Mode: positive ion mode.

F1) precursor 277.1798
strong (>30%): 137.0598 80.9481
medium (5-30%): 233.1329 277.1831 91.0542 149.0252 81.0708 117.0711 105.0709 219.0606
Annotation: Ion formula C17H25O3+; adduct and structure open. A better scan would help confirm this. RT = 263 s.
Structure candidates for C17H24O3 [M+H]+, most likely first: Onchidal, C=C1CCCC(C)(C)C1CC=C(C=O)C=COC(C)=O, p=0.11 | (3-formyl-7,11-dimethyldodeca-1,3,6,10-tetraenyl) acetate, CC(=O)OC=CC(C=O)=CCC=C(C)CCC=C(C)C, p=0.05 | CC(=O)OC=CC(C=O)=CCC1C(C)=CCCC1(C)C, p=0.04 | something else, p=0.80
Assigned peaks: 277.1831 precursor | 137.0598 C8H9O2+ | 105.0709 C8H9+ | 91.0542 C7H7+ | 81.0708 C6H9+

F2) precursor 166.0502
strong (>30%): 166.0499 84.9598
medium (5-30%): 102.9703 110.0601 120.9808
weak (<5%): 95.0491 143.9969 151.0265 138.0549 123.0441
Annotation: Probably not a sample metabolite as such: calcium adduct ion, CaC2H12N3O3+. RT = 264 s

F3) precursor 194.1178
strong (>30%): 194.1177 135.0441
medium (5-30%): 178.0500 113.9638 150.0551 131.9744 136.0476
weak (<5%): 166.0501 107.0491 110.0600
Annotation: C11H16NO2+; most likely C11H15NO2 as [M+H]+. No structure assigned. RT = 264 s.
Assigned peaks: 194.1177 precursor | 150.0551 C8H8NO2+ | 135.0441 C8H7O2+ | 110.0600 C6H8NO+ | 107.0491 C7H7O+

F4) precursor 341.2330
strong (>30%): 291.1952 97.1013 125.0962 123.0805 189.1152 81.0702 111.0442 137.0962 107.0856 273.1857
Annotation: Tentatively the lipid FA 18:3;O3 methyl ester (C19H32O5, [M+H]+). RT = 264 s.
Assigned peaks: 291.1952 C18H27O3+ | 273.1857 C18H25O2+ | 137.0962 C9H13O+ | 125.0962 C8H13O+ | 123.0805 C8H11O+ | 111.0442 C6H7O2+ | 107.0856 C8H11+ | 97.1013 C7H13+ | 81.0702 C6H9+

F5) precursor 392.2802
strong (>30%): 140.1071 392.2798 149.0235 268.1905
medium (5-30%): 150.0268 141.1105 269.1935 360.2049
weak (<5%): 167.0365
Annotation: Formula candidates: C23H38NO4+, score 0.77. Assuming C23H38NO4+: peaks explained: 268.1905 C15H26NO3+, 149.0235 C8H5O3+, 140.1071 C8H14NO+. RT = 265 s

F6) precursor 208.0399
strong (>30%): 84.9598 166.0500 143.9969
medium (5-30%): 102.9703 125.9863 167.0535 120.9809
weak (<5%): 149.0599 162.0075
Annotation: Probably not a sample metabolite as such: calcium adduct ion, CaC7H10N3O2+. A better scan would help confirm this. RT = 265 s

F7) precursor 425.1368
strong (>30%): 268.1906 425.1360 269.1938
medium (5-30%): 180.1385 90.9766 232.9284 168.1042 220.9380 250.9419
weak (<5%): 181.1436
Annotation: Ion formula C22H26KO6+; adduct and structure open. This ion alone may not settle the call. RT = 266 s

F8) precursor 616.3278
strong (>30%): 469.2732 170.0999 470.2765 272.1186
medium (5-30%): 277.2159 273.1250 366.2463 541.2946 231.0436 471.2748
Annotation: Neutral losses: C2H5NO2 to 541.2946. RT = 266 s

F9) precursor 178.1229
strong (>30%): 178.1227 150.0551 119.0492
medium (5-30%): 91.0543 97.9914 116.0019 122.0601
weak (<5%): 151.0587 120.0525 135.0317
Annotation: Ion formula C11H16NO+; adduct and structure open. RT = 268 s

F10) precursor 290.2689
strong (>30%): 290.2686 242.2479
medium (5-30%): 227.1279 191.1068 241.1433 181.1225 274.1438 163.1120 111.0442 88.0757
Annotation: Tentative composition C16H36NO3+. RT = 268 s

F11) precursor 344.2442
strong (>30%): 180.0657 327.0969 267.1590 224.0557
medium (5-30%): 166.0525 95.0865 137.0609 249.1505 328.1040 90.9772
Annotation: Tentative composition C18H34NO5+. A better scan would help confirm this. RT = 269 s.
Assigned peaks: 267.1590 C15H23O4+ | 180.0657 C9H10NO3+ | 95.0865 C7H11+

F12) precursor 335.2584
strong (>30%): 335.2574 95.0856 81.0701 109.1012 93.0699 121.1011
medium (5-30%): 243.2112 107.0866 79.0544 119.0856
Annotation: Tentatively the lipid MG 18:3 (C21H36O4, [M+H-H2O]+). RT = 269 s.
Assigned peaks: 335.2574 precursor | 243.2112 C18H27+ | 121.1011 C9H13+ | 119.0856 C9H11+ | 109.1012 C8H13+ | 95.0856 C7H11+ | 93.0699 C7H9+ | 81.0701 C6H9+ | 79.0544 C6H7+

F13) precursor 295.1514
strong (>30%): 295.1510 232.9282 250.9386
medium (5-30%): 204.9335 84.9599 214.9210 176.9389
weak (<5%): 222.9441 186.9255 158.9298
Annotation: C14H24NaO5+; most likely C14H24O5 as [M+Na]+. No structure assigned. RT = 269 s

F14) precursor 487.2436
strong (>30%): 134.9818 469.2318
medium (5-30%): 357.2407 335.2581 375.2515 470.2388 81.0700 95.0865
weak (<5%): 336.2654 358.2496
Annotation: Tentative composition C22H41NaO8P+. RT = 269 s.
Assigned peaks: 469.2318 C22H39NaO7P+ | 375.2515 C21H36NaO4+ | 335.2581 C21H35O3+ | 134.9818 CH5NaO4P+ | 95.0865 C7H11+ | 81.0700 C6H9+

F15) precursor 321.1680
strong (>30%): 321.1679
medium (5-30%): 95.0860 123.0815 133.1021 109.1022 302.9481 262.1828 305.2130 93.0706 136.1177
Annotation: Tentative composition C18H25O5+. This ion alone may not settle the call. RT = 270 s

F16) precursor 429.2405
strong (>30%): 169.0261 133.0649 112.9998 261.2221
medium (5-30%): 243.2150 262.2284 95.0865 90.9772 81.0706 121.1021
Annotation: Tentatively Nandrolone phenpropionate, CC12CCC3C4CCC(=O)C=C4CCC3C1CCC2OC(=O)CCc1ccccc1 or a related isomer (C27H34O3, [M+Na]+). This ion alone may not settle the call. RT = 271 s.
Assigned peaks: 261.2221 C18H29O+ | 169.0261 C9H6NaO2+ | 133.0649 C9H9O+ | 121.1021 C9H13+ | 95.0865 C7H11+ | 81.0706 C6H9+

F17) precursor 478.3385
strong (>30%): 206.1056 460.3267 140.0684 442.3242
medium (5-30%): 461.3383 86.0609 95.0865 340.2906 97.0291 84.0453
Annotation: Neutral losses: H2O to 460.3267. Small ions: 97.0291 C5H5O2+. RT = 272 s

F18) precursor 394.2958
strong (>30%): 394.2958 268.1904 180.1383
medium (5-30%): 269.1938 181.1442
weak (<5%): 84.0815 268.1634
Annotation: Tentative composition C23H40NO4+. A better scan would help confirm this. RT = 272 s.
Assigned peaks: 394.2958 precursor | 268.1904 C15H26NO3+ | 180.1383 C11H18NO+ | 84.0815 C5H10N+

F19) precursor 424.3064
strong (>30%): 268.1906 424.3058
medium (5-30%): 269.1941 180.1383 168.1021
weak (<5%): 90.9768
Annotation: Tentative composition C24H42NO5+. RT = 273 s.
Assigned peaks: 424.3058 precursor | 268.1906 C15H26NO3+ | 180.1383 C11H18NO+ | 168.1021 C9H14NO2+

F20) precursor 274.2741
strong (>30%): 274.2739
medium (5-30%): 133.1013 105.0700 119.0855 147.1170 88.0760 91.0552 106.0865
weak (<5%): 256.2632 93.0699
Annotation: Ion formula C16H36NO2+; adduct and structure open. RT = 273 s

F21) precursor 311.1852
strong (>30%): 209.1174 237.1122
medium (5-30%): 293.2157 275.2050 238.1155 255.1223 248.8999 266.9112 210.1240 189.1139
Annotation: Tentative composition C17H27O5+. RT = 274 s.
Assigned peaks: 255.1223 C13H19O5+ | 237.1122 C13H17O4+ | 209.1174 C12H17O3+

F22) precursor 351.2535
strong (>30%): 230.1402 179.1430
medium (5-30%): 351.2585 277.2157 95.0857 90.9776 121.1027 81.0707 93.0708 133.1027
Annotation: Tentative composition C21H35O4+. A better scan would help confirm this. RT = 275 s

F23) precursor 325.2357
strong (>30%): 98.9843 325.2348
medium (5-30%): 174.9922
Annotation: Tentative composition C19H33O4+. A better scan would help confirm this. Some main peaks are unassigned, so the spectrum may be mixed. RT = 277 s

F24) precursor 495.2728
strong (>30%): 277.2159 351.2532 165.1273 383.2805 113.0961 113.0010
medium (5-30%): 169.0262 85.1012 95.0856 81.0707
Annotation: Small ions: 95.0856 C7H11+, 85.1012 C6H13+, 81.0707 C6H9+. RT = 277 s

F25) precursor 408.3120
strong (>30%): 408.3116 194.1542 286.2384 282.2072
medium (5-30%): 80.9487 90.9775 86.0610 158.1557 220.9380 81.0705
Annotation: Tentative composition C24H42NO4+. RT = 279 s.
Assigned peaks: 408.3116 precursor | 286.2384 C16H32NO3+ | 282.2072 C16H28NO3+ | 194.1542 C12H20NO+ | 86.0610 C4H8NO+ | 81.0705 C6H9+

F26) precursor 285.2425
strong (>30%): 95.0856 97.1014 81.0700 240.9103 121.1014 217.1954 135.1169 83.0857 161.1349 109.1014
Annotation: Formula candidates: C17H33O3+, score 0.39. Small ions: 109.1014 C8H13+, 97.1014 C7H13+, 95.0856 C7H11+, 83.0857 C6H11+, 81.0700 C6H9+. RT = 279 s

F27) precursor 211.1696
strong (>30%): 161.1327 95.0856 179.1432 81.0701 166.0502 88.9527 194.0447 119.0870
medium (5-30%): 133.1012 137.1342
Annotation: Tentatively the lipid FA 12:2 methyl ester (C13H22O2, [M+H]+). RT = 280 s.
Assigned peaks: 179.1432 C12H19O+ | 161.1327 C12H17+ | 133.1012 C10H13+ | 95.0856 C7H11+ | 81.0701 C6H9+

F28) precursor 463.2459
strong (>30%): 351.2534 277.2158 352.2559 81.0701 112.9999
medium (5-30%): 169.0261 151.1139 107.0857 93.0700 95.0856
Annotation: Small ions: 107.0857 C8H11+, 95.0856 C7H11+, 93.0700 C7H9+, 81.0701 C6H9+. RT = 280 s

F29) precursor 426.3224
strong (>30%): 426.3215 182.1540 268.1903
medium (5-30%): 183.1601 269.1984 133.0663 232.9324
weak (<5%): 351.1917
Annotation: Tentative composition C24H44NO5+. This ion alone may not settle the call. RT = 281 s.
Assigned peaks: 426.3215 precursor | 268.1903 C15H26NO3+ | 182.1540 C11H20NO+

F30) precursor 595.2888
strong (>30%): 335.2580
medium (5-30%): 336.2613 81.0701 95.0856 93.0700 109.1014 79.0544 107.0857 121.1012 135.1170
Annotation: Probably LPI 18:3, C27H47O12P, as [M+H]+. RT = 281 s.
Assigned peaks: 335.2580 C21H35O3+ | 135.1170 C10H15+ | 121.1012 C9H13+ | 109.1014 C8H13+ | 107.0857 C8H11+ | 95.0856 C7H11+ | 93.0700 C7H9+ | 81.0701 C6H9+ | 79.0544 C6H7+

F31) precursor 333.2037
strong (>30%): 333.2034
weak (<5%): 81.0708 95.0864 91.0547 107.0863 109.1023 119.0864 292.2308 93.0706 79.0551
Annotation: Tentative composition C18H30NaO4+. RT = 282 s.
Assigned peaks: 333.2034 precursor | 119.0864 C9H11+ | 107.0863 C8H11+ | 95.0864 C7H11+ | 93.0706 C7H9+ | 91.0547 C7H7+ | 81.0708 C6H9+ | 79.0551 C6H7+

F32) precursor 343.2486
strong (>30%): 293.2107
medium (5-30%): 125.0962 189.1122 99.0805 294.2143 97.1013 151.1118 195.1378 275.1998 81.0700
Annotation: Tentatively the lipid FA 18:2;O3 methyl ester (C19H34O5, [M+H]+). RT = 282 s.
Assigned peaks: 293.2107 C18H29O3+ | 275.1998 C18H27O2+ | 195.1378 C12H19O2+ | 189.1122 C9H17O4+ | 151.1118 C10H15O+ | 125.0962 C8H13O+ | 99.0805 C6H11O+ | 97.1013 C7H13+ | 81.0700 C6H9+

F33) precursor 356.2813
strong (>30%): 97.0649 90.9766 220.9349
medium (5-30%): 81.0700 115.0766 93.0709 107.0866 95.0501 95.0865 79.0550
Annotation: C20H38NO4+; most likely C20H34O4 as [M+NH4]+. No structure assigned. A better scan would help confirm this. RT = 283 s.
Assigned peaks: 107.0866 C8H11+ | 97.0649 C6H9O+ | 95.0865 C7H11+ | 95.0501 C6H7O+ | 93.0709 C7H9+ | 81.0700 C6H9+ | 79.0550 C6H7+

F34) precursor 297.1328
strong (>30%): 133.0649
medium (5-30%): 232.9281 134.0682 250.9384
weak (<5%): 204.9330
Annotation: C15H21O6+; most likely C15H20O6 as [M+H]+. No structure assigned. RT = 285 s.
Assigned peaks: 133.0649 C9H9O+

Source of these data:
Source: Zea mays
MS platform: Q-Exactive
Preparation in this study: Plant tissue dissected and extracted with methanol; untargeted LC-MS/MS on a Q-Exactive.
Extract: methanol
Treatment: untreated control
Material: corn plant tissue
Title: Corn-Bacillus Interaction V
Tags: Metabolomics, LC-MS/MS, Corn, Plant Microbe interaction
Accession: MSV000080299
